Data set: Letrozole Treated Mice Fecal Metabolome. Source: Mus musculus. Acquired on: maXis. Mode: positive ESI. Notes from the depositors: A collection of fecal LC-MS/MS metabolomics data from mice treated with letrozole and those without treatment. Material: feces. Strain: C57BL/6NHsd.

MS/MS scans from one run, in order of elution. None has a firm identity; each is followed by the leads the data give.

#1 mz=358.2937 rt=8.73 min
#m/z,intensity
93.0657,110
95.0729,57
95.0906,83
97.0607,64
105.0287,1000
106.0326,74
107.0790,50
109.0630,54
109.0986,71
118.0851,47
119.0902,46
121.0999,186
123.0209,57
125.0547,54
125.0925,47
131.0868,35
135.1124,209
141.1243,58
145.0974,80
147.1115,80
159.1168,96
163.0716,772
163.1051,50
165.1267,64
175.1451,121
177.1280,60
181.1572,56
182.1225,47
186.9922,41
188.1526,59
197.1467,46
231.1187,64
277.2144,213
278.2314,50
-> Ion formula probably C20H40NO4+. Much of the strong signal is not assigned to this ion.

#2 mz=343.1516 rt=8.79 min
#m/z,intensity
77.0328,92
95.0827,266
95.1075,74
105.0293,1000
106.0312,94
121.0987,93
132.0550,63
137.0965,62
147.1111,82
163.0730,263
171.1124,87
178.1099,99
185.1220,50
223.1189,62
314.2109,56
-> Ion formula C20H23O5+; adduct and structure open. Much of the strong signal is not assigned to this ion.

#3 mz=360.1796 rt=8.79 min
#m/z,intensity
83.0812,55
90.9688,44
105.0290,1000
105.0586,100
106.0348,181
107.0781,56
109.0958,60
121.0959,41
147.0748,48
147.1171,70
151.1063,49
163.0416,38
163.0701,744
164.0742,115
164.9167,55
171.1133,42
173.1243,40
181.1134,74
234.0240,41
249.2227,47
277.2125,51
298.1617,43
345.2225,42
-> Ion formula probably C20H26NO5+. This scan alone may not settle the call. Much of the strong signal is not assigned to this ion.

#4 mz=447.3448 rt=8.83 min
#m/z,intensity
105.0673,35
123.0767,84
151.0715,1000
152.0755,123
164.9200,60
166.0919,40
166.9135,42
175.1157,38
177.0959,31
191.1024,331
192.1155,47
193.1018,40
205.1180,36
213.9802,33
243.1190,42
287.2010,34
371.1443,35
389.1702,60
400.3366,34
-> Ion formula C28H47O4+; adduct and structure open. This scan alone may not settle the call. Much of the strong signal is not assigned to this ion.

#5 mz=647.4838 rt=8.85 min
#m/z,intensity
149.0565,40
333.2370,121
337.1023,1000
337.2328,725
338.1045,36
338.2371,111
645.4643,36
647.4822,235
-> Ion formula probably C37H68NaO7+. Another ion of the same compound would help confirm this.

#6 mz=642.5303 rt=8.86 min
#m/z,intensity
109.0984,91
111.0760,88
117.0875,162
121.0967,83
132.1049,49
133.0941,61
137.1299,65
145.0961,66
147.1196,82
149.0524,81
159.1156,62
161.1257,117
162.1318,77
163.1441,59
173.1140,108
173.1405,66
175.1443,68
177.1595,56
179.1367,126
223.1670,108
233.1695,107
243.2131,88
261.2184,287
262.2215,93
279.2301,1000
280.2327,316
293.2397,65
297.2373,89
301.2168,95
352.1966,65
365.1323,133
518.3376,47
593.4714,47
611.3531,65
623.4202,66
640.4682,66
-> Ion C37H72NO7+, likely [M+NH4]+ of C37H68O7; structure open. This scan alone may not settle the call.
Peaks: 593.4714 C36H65O6+; 297.2373 C18H33O3+; 279.2301 C18H31O2+; 261.2184 C18H29O+; 223.1670 C14H23O2+; 159.1156 C12H15+; 137.1299 C10H17+

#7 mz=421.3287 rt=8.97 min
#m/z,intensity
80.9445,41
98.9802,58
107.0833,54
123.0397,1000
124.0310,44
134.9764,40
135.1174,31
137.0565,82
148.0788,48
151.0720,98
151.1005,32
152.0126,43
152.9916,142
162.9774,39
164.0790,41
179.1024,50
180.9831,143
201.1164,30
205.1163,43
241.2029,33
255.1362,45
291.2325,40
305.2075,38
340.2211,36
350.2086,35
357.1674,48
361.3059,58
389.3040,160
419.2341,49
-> Ion formula probably C26H45O4+. Much of the strong signal is not assigned to this ion.

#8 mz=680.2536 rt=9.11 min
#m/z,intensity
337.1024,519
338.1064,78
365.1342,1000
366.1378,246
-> Formula candidates: C32H42NO15+ (score 0.33, explains 96%).

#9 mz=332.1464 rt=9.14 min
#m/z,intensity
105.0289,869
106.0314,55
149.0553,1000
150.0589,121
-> Ion formula probably C18H22NO5+. Another ion of the same compound would help confirm this. Much of the strong signal is not assigned to this ion.

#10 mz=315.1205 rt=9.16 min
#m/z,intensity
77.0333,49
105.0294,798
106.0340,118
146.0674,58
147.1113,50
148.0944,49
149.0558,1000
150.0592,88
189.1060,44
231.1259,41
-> Ion formula C18H19O5+; adduct and structure open. This scan alone may not settle the call. Much of the strong signal is not assigned to this ion.

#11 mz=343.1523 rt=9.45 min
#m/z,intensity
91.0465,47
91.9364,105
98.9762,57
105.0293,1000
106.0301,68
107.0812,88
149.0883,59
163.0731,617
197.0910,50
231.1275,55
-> Ion formula C20H23O5+; adduct and structure open. Much of the strong signal is not assigned to this ion.

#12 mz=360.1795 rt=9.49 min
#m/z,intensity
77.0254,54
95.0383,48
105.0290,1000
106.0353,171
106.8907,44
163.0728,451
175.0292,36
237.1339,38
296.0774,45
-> Ion formula probably C20H26NO5+. Much of the strong signal is not assigned to this ion.

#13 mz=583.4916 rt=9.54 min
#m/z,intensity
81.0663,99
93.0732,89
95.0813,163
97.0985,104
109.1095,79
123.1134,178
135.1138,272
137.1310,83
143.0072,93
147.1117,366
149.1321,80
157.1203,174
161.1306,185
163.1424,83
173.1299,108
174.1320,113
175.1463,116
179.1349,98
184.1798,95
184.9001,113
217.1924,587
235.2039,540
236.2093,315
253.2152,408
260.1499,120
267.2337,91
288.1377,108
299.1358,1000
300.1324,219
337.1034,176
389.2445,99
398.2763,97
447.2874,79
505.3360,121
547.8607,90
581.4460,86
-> Low-mass fragments fit 174.1320 C6H16N5O+, 161.1306 C12H17+, 137.1310 C10H17+.

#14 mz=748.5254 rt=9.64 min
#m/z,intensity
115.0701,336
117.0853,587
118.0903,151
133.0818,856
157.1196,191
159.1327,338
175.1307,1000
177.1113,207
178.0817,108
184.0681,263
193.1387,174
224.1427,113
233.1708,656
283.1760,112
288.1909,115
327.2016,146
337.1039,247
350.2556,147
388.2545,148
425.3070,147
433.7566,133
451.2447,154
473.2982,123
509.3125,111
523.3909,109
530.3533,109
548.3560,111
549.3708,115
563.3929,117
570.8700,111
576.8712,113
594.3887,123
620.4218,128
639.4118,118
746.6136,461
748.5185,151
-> Ion formula probably C43H75NO7P+.

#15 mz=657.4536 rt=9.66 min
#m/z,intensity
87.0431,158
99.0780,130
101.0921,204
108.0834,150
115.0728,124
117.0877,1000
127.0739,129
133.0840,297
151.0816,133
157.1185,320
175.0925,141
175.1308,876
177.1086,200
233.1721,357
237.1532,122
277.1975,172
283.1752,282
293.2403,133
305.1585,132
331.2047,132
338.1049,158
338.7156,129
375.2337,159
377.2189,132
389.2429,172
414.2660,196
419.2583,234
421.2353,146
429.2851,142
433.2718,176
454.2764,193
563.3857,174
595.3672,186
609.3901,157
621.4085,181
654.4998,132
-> Ion formula probably C34H66NaO10+. This spectrum alone may not be enough to confirm it.
